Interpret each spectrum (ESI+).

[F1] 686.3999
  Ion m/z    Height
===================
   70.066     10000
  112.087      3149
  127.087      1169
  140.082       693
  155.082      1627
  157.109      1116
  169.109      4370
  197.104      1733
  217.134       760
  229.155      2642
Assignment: Tentatively CCC(C)C(NC(=O)C1CCCN1C(=O)C(Cc1ccccc1)NC(=O)C1CCCN1C(=O)CNC(=O)C(N)CCCNC(=N)N)C(=O)O or a related isomer (C33H51N9O7, [M+H]+). Confidence 0.60. tR 4.5 min.
Assigned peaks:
70.066 C4H8N+
112.087 C5H10N3+
127.087 C6H11N2O+
140.082 C6H10N3O+
155.082 C7H11N2O2+
157.109 C6H13N4O+
169.109 C7H13N4O+
197.104 C8H13N4O2+
217.134 C13H17N2O+
229.155 C11H21N2O3+
Possible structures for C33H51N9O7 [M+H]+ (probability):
60% CCC(C)C(NC(=O)C1CCCN1C(=O)C(Cc1ccccc1)NC(=O)C1CCCN1C(=O)CNC(=O)C(N)CCCNC(=N)N)C(=O)O
40% other

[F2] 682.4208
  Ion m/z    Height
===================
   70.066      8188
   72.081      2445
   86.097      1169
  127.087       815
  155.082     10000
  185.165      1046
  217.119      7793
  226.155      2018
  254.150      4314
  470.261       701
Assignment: By mass alone: 155.082 C7H11N2O2+, 127.087 C6H11N2O+, 86.097 C5H12N+, 72.081 C4H10N+, 70.066 C4H8N+. No formula scored well. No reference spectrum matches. tR 4.6 min.

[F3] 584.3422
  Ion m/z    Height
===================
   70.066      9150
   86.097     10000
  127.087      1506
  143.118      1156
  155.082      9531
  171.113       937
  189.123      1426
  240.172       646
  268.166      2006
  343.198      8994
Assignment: By mass alone: 171.113 C8H15N2O2+, 155.082 C7H11N2O2+, 143.118 C7H15N2O+, 127.087 C6H11N2O+, 86.097 C5H12N+, 70.066 C4H8N+. No formula scored well. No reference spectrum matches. tR 4.6 min.

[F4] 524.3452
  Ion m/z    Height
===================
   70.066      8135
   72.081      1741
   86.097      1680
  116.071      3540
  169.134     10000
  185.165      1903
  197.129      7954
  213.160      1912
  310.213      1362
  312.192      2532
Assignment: Tentatively CC(C)CC(NC(=O)C(N)C(C)C)C(=O)N1CCCC1C(=O)NC(C(=O)N1CCCC1C(=O)O)C(C)C or a related isomer (C26H45N5O6, [M+H]+). Confidence 0.61. tR 4.6 min.
Assigned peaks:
70.066 C4H8N+
72.081 C4H10N+
86.097 C5H12N+
116.071 C5H10NO2+
169.134 C9H17N2O+
185.165 C10H21N2O+
197.129 C10H17N2O2+
213.160 C11H21N2O2+
310.213 C16H28N3O3+
312.192 C15H26N3O4+
Possible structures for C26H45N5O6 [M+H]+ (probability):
61% CC(C)CC(NC(=O)C(N)C(C)C)C(=O)N1CCCC1C(=O)NC(C(=O)N1CCCC1C(=O)O)C(C)C
3% CCC(C)C(NC(=O)C(N)C(C)C)C(=O)N1CCCC1C(=O)NC(C(=O)N1CCCC1C(=O)O)C(C)C (in silico)
36% other

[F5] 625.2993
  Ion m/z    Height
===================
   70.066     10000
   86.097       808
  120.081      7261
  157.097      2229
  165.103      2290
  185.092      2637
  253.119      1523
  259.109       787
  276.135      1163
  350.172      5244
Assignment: Tentatively NC(=O)CCC(NC(=O)C(N)Cc1ccccc1)C(=O)N1CCCC1C(=O)NC(CO)C(=O)NC(Cc1ccccc1)C(=O)O or a related isomer (C31H40N6O8, [M+H]+). Likely class: Carboxylic acids and derivatives. Confidence 0.62. tR 4.6 min.
Assigned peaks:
70.066 C4H8N+
86.097 C5H12N+
120.081 C8H10N+
157.097 C7H13N2O2+
165.103 C9H13N2O+
185.092 C8H13N2O3+
259.109 C14H15N2O3+
276.135 C14H18N3O3+
350.172 C17H24N3O5+
Possible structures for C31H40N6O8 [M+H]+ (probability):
62% NC(=O)CCC(NC(=O)C(N)Cc1ccccc1)C(=O)N1CCCC1C(=O)NC(CO)C(=O)NC(Cc1ccccc1)C(=O)O
38% other

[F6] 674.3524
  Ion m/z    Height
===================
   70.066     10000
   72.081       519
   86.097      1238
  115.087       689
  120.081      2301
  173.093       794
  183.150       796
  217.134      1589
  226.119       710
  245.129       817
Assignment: Tentatively CC(C)C(NC(=O)C(CO)NC(=O)C(CCC(N)=O)NC(=O)C1CCCN1C(=O)C1CCCN1C(=O)C(N)Cc1ccccc1)C(=O)O or a related isomer (C32H47N7O9, [M+H]+). Likely class: Polypeptides. Confidence 0.68. tR 4.7 min.
Assigned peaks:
70.066 C4H8N+
72.081 C4H10N+
86.097 C5H12N+
115.087 C5H11N2O+
120.081 C8H10N+
173.093 C7H13N2O3+
183.150 C10H19N2O+
217.134 C13H17N2O+
226.119 C10H16N3O3+
245.129 C14H17N2O2+
Possible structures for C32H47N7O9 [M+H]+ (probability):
68% CC(C)C(NC(=O)C(CO)NC(=O)C(CCC(N)=O)NC(=O)C1CCCN1C(=O)C1CCCN1C(=O)C(N)Cc1ccccc1)C(=O)O
32% other

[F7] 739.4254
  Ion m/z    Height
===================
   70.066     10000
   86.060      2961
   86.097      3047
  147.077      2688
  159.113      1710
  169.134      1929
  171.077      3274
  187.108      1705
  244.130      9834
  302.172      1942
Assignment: By mass alone: 171.077 C7H11N2O3+, 169.134 C9H17N2O+, 147.077 C5H11N2O3+, 86.097 C5H12N+, 86.060 C4H8NO+, 70.066 C4H8N+. Formula candidates: C35H59N6O11+ (100% of fragment height). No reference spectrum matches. tR 4.7 min.

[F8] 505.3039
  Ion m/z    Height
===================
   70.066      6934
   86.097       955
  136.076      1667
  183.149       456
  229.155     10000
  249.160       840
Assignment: Tentatively CCC(C)C(NC(=O)C1CCCN1C(=O)C(NC(=O)C(N)Cc1ccc(O)cc1)C(C)CC)C(=O)O or a related isomer (C26H40N4O6, [M+H]+). Confidence 0.53. tR 4.7 min.
Assigned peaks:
70.066 C4H8N+
86.097 C5H12N+
136.076 C8H10NO+
183.149 C10H19N2O+
229.155 C11H21N2O3+
249.160 C14H21N2O2+

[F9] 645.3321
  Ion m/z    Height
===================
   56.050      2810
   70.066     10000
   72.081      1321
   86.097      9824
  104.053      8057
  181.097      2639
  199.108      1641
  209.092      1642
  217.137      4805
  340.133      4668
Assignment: Tentative composition C28H49N6O9S+. Confidence 0.59. tR 4.7 min.
Assigned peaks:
56.050 C3H6N+
70.066 C4H8N+
72.081 C4H10N+
86.097 C5H12N+
104.053 C4H10NS+
181.097 C9H13N2O2+
199.108 C9H15N2O3+
209.092 C10H13N2O3+
217.137 C10H21N2OS+
Possible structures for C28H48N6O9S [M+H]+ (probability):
19% CCC(C)C(NC(=O)C(CCSC)NC(=O)C1CCCN1C(=O)C(N)CCC(=O)O)C(=O)NCC(=O)NC(C(=O)O)C(C)C
81% other

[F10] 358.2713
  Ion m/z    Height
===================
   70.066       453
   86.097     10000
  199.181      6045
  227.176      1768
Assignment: C18H36N3O4+; most likely C18H35N3O4 as [M+H]+. No structure assigned. Confidence 0.99. tR 4.7 min.
Assigned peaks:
70.066 C4H8N+
86.097 C5H12N+
199.181 C11H23N2O+ loss of C7H13NO3
227.176 C12H23N2O2+ loss of C6H13NO2
Possible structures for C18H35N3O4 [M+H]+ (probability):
15% Leu-leu-leu, CC(C)CC(N)C(=O)NC(CC(C)C)C(=O)NC(CC(C)C)C(=O)O
4% Ile-Ile-Ile, CCC(C)C(N)C(=O)NC(C(=O)NC(C(=O)O)C(C)CC)C(C)CC
81% other

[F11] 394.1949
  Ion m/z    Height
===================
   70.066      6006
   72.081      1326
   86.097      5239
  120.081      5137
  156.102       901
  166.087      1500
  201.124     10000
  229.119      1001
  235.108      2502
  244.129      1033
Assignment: By mass alone: 156.102 C8H14NO2+, 120.081 C8H10N+, 86.097 C5H12N+, 72.081 C4H10N+, 70.066 C4H8N+. No formula scored well. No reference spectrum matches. tR 4.7 min.

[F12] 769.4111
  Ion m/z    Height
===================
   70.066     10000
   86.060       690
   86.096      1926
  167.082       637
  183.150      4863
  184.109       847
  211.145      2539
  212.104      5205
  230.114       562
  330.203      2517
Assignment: C34H57N8O12+; most likely C34H56N8O12 as [M+H]+. No structure assigned. Confidence 0.79. tR 4.7 min.
Assigned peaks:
70.066 C4H8N+
86.060 C4H8NO+
86.096 C5H12N+
167.082 C8H11N2O2+
183.150 C10H19N2O+
184.109 C8H14N3O2+
211.145 C11H19N2O2+
212.104 C9H14N3O3+
330.203 C15H28N3O5+

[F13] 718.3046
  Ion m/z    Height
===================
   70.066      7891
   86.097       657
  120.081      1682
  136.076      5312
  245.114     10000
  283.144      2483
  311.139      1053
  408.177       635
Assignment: By mass alone: 136.076 C8H10NO+, 120.081 C8H10N+, 86.097 C5H12N+, 70.066 C4H8N+. Formula candidates: C31H48N3O16+ (94% of fragment height). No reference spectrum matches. tR 4.7 min.

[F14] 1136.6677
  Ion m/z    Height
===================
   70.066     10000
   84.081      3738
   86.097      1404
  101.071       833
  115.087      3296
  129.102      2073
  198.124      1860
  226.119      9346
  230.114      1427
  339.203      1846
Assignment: By mass alone: 129.102 C6H13N2O+, 115.087 C5H11N2O+, 101.071 C4H9N2O+, 86.097 C5H12N+, 84.081 C5H10N+, 70.066 C4H8N+. No formula scored well. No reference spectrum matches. tR 4.7 min.

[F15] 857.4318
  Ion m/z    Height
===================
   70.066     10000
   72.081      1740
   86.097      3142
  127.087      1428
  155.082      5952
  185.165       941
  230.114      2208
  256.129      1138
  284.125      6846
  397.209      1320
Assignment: By mass alone: 155.082 C7H11N2O2+, 127.087 C6H11N2O+, 86.097 C5H12N+, 72.081 C4H10N+, 70.066 C4H8N+. No formula scored well. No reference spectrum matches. tR 4.7 min.

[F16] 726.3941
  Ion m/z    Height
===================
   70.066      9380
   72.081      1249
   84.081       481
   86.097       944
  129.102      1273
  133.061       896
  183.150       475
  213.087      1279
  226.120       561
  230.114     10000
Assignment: By mass alone: 86.097 C5H12N+, 72.081 C4H10N+, 70.066 C4H8N+. No formula scored well. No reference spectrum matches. tR 4.8 min.

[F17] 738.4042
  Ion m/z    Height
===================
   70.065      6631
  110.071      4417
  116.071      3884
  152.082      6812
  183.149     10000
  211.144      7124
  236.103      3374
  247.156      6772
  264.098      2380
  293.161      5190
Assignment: C34H56N7O11+; most likely C34H55N7O11 as [M+H]+. No structure assigned. Confidence 0.76. tR 4.8 min.
Assigned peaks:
70.065 C4H8N+
110.071 C5H8N3+
116.071 C5H10NO2+
152.082 C7H10N3O+
183.149 C10H19N2O+
211.144 C11H19N2O2+
236.103 C11H14N3O3+
247.156 C13H19N4O+
264.098 C12H14N3O4+
Possible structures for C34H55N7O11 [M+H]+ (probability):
13% CC(C)CC(NC(=O)C1CCCN1C(=O)C(CC(C)C)NC(=O)C(Cc1cnc[nH]1)NCC(=O)C(O)C(O)C(O)CO)C(=O)N1CCCC1C(=O)O (in silico)
87% other

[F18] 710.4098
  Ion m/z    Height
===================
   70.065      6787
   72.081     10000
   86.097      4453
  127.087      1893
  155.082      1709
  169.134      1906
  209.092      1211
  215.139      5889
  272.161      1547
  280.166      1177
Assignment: Likely CC(C)CC(NC(=O)C(NC(=O)C1CCCN1C(=O)C(N)CCC(=O)O)C(C)C)C(=O)NCC(=O)N1CCCC1C(=O)NC(C(=O)O)C(C)C or a close isomer (C33H55N7O10, [M+H]+). Confidence 0.74. tR 4.8 min.
Assigned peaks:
70.065 C4H8N+
72.081 C4H10N+
86.097 C5H12N+
127.087 C6H11N2O+
155.082 C7H11N2O2+
169.134 C9H17N2O+
209.092 C10H13N2O3+
215.139 C10H19N2O3+
272.161 C12H22N3O4+
280.166 C14H22N3O3+
Possible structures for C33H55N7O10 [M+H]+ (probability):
74% CC(C)CC(NC(=O)C(NC(=O)C1CCCN1C(=O)C(N)CCC(=O)O)C(C)C)C(=O)NCC(=O)N1CCCC1C(=O)NC(C(=O)O)C(C)C
26% other

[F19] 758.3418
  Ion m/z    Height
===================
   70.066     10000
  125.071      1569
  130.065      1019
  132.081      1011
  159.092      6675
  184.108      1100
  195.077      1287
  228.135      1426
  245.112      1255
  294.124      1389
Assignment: By mass alone: 159.092 C10H11N2+, 132.081 C9H10N+, 130.065 C9H8N+, 125.071 C6H9N2O+, 70.066 C4H8N+. Formula candidates: C41H52N5O5S2+ (100% of fragment height). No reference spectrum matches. tR 4.8 min.

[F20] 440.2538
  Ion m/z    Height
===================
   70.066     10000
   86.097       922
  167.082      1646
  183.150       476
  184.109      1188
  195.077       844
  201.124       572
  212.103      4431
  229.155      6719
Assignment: By mass alone: 167.082 C8H11N2O2+, 86.097 C5H12N+, 70.066 C4H8N+. No formula scored well. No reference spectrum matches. tR 4.9 min.

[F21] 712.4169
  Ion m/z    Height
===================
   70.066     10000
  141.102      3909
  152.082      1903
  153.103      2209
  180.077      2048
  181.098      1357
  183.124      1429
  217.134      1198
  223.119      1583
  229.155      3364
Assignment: By mass alone: 153.103 C8H13N2O+, 152.082 C7H10N3O+, 141.102 C7H13N2O+, 70.066 C4H8N+. No formula scored well. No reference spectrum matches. tR 4.9 min.

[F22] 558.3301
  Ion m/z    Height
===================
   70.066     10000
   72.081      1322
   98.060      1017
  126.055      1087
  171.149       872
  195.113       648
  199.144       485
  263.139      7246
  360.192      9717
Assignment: Likely CC(C)C(N)C(=O)NC(C(=O)N1CCCC1C(=O)N1CCCC1C(=O)NC(Cc1ccccc1)C(=O)O)C(C)C or a close isomer (C29H43N5O6, [M+H]+). Likely class: Polypeptides. Confidence 0.77. tR 5.0 min.
Assigned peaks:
70.066 C4H8N+
72.081 C4H10N+
98.060 C5H8NO+
126.055 C6H8NO2+
171.149 C9H19N2O+
195.113 C10H15N2O2+
199.144 C10H19N2O2+
263.139 C14H19N2O3+
360.192 C19H26N3O4+ loss of C10H18N2O2
Possible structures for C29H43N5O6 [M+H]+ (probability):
77% CC(C)C(N)C(=O)NC(C(=O)N1CCCC1C(=O)N1CCCC1C(=O)NC(Cc1ccccc1)C(=O)O)C(C)C
23% other

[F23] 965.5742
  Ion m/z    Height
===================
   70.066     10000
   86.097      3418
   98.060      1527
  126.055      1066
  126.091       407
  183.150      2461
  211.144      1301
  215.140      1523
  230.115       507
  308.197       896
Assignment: Tentative composition C45H77N10O13+. Confidence 0.61. tR 5.0 min.
Assigned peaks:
70.066 C4H8N+
86.097 C5H12N+
98.060 C5H8NO+
126.055 C6H8NO2+
126.091 C7H12NO+
183.150 C10H19N2O+
211.144 C11H19N2O2+
215.140 C10H19N2O3+
230.115 C10H12N7+
308.197 C16H26N3O3+
Possible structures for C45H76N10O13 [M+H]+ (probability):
12% CCC(C)C(N)C(=O)N1CCCC1C(=O)N1CCCC1C(=O)NC(CC(C)C)C(=O)NC(C(=O)NC(CCC(N)=O)C(=O)NC(C(=O)N1CCCC1C(=O)NC(C(=O)O)C(C)C)C(C)O)C(C)O
88% other

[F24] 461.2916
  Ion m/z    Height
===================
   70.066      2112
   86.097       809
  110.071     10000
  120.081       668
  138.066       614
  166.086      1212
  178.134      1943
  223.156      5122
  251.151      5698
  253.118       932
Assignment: By mass alone: 138.066 C6H8N3O+, 120.081 C8H10N+, 110.071 C5H8N3+, 86.097 C5H12N+, 70.066 C4H8N+. No formula scored well. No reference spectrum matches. tR 5.0 min.

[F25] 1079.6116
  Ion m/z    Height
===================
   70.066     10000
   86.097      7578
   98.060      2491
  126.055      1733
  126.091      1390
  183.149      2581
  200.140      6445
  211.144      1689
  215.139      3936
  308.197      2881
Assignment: Tentatively CCC(C)C(NC(=O)C(N)CC(N)=O)C(=O)N1CCCC1C(=O)N1CCCC1C(=O)NC(CC(C)C)C(=O)NC(C(=O)NC(CCC(N)=O)C(=O)NC(C(=O)N1CCCC1C(=O)NC(C(=O)O)C(C)C)C(C)O)C(C)O or a related isomer (C49H82N12O15, [M+H]+). Confidence 0.52. tR 5.1 min.
Assigned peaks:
70.066 C4H8N+
86.097 C5H12N+
98.060 C5H8NO+
126.055 C6H8NO2+
126.091 C7H12NO+
183.149 C10H19N2O+
200.140 C9H18N3O2+
211.144 C11H19N2O2+
215.139 C10H19N2O3+
308.197 C16H26N3O3+
Possible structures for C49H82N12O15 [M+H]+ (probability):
25% CCC(C)C(NC(=O)C(N)CC(N)=O)C(=O)N1CCCC1C(=O)N1CCCC1C(=O)NC(CC(C)C)C(=O)NC(C(=O)NC(CCC(N)=O)C(=O)NC(C(=O)N1CCCC1C(=O)NC(C(=O)O)C(C)C)C(C)O)C(C)O
75% other

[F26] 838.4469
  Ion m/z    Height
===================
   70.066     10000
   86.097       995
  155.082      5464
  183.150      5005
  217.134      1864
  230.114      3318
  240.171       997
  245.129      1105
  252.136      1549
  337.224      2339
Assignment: Tentatively CCC(C)C(NC(=O)C1CCCN1C(=O)CNC(=O)C1CCCN1C(=O)C(Cc1ccccc1)NC(=O)C1CCCN1)C(=O)N1CCCC1C(=O)NC(CC(N)=O)C(=O)O or a related isomer (C41H59N9O10, [M+H]+). Likely class: Peptidomimetics. Confidence 0.51. tR 5.1 min.
Assigned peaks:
70.066 C4H8N+
86.097 C5H12N+
155.082 C7H11N2O2+
183.150 C10H19N2O+
217.134 C13H17N2O+
240.171 C12H22N3O2+
245.129 C14H17N2O2+
Possible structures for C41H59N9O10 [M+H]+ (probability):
42% CCC(C)C(NC(=O)C1CCCN1C(=O)CNC(=O)C1CCCN1C(=O)C(Cc1ccccc1)NC(=O)C1CCCN1)C(=O)N1CCCC1C(=O)NC(CC(N)=O)C(=O)O
3% CC(C)CC(NC(=O)C1CCCN1C(=O)CNC(=O)C1CCCN1C(=O)C(Cc1ccccc1)NC(=O)C1CCCN1)C(=O)N1CCCC1C(=O)NC(CC(N)=O)C(=O)O (in silico)
55% other

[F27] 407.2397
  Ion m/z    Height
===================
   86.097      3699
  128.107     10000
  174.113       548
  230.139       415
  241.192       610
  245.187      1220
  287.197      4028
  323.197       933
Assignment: Neutral losses: C6H10O5 to 245.187. Formula candidates: C18H35N2O8+ (100% of fragment height). If C18H35N2O8+: fragments: 323.197 C17H27N2O4+, 287.197 C14H27N2O4+, 245.187 C12H25N2O3+, 241.192 C13H25N2O2+, 230.139 C11H20NO4+, 174.113 C8H16NO3+, 128.107 C7H14NO+, 86.097 C5H12N+. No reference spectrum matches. tR 5.1 min.

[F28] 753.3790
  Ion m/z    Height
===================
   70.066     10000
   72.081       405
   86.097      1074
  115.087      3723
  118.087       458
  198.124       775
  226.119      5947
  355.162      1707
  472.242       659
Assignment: C33H53N8O12+; most likely C33H52N8O12 as [M+H]+. No structure assigned. Likely class: Polypeptides. Confidence 0.78. tR 5.1 min.
Assigned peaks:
70.066 C4H8N+
72.081 C4H10N+
86.097 C5H12N+
115.087 C5H11N2O+
118.087 C5H12NO2+
198.124 C9H16N3O2+
226.119 C10H16N3O3+
Possible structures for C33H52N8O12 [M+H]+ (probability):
6% CC(C)CC(NC(=O)CNC(=O)C1CCC(=O)N1)C(=O)N1CCCC1C(=O)NC(CCC(N)=O)C(=O)NC(CCC(=O)O)C(=O)NC(C(=O)O)C(C)C (in silico)
4% CCC(C)C(NC(=O)CNC(=O)C1CCC(=O)N1)C(=O)N1CCCC1C(=O)NC(CCC(N)=O)C(=O)NC(CCC(=O)O)C(=O)NC(C(=O)O)C(C)C (in silico)
90% other

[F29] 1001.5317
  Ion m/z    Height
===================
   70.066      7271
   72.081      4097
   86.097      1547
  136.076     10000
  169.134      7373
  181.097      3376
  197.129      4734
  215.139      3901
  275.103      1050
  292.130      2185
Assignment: Likely CC(C)CC(NC(=O)C(NC(=O)C1CCCN1C(=O)C(CCC(=O)O)NC(=O)C(CCC(N)=O)NC(=O)C(N)Cc1ccc(O)cc1)C(C)C)C(=O)NCC(=O)N1CCCC1C(=O)NC(C(=O)O)C(C)C or a close isomer (C47H72N10O14, [M+H]+). Likely class: Carboxylic acids and derivatives. Confidence 0.74. tR 5.2 min.
Assigned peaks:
70.066 C4H8N+
72.081 C4H10N+
86.097 C5H12N+
136.076 C8H10NO+
169.134 C9H17N2O+
181.097 C9H13N2O2+
197.129 C10H17N2O2+
215.139 C10H19N2O3+
Possible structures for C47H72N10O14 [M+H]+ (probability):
74% CC(C)CC(NC(=O)C(NC(=O)C1CCCN1C(=O)C(CCC(=O)O)NC(=O)C(CCC(N)=O)NC(=O)C(N)Cc1ccc(O)cc1)C(C)C)C(=O)NCC(=O)N1CCCC1C(=O)NC(C(=O)O)C(C)C
26% other

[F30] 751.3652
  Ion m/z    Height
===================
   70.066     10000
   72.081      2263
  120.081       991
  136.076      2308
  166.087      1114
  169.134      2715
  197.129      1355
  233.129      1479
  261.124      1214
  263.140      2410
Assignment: C38H51N6O10+; most likely C38H50N6O10 as [M+H]+. No structure assigned. A better scan would help confirm this. Confidence 0.72. tR 5.2 min.
Assigned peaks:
70.066 C4H8N+
72.081 C4H10N+
120.081 C8H10N+
136.076 C8H10NO+
166.087 C9H12NO2+
169.134 C9H17N2O+
197.129 C10H17N2O2+
233.129 C13H17N2O2+
261.124 C14H17N2O3+
263.140 C14H19N2O3+
Possible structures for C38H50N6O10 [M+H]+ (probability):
44% CC(C)C(NC(=O)C1CCCN1C(=O)C(N)Cc1ccc(O)cc1)C(=O)NC(CCC(=O)O)C(=O)N1CCCC1C(=O)NC(Cc1ccccc1)C(=O)O
56% other

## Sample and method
Mass spectrometer: Q Exactive
Preparation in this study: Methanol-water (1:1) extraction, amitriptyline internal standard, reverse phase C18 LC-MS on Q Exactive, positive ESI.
Sample metadata: setting: anaerobic; extract: methanol-water (1:1); medium: diluted BHI; treatment: IQ; run type: medium control; method: C18 reverse phase, positive ESI, Q Exactive; time: 24 h
Project: Bacteroides thetaiotaomicron
Keywords: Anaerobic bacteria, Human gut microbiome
